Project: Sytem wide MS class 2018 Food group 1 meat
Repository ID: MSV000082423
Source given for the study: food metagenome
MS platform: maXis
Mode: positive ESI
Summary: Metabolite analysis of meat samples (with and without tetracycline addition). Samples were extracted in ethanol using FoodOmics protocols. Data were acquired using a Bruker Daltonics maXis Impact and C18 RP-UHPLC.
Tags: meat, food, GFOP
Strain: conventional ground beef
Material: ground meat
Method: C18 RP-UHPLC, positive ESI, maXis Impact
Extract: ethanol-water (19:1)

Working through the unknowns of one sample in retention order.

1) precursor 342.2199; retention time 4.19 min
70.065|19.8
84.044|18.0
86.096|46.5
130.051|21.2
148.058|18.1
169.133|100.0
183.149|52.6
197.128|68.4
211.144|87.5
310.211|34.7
Small ions: 130.051 C5H8NO3+, 86.096 C5H12N+, 84.044 C4H6NO+, 70.065 C4H8N+. Often a marker: 86.096 (leucine or isoleucine immonium), 84.044 (glutamate or glutamine fragment), 70.065 (proline immonium); isomers are possible.

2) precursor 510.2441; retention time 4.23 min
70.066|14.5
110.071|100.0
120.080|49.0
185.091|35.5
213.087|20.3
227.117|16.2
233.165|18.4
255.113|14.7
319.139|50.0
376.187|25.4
Small ions: 110.071 C5H8N3+. Often a marker: 110.071 (histidine immonium); isomers are possible.

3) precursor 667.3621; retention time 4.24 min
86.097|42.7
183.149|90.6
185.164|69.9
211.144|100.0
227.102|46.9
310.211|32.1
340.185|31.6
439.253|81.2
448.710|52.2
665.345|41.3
Small ions: 86.097 C5H12N+. Often a marker: 86.097 (leucine or isoleucine immonium); isomers are possible.
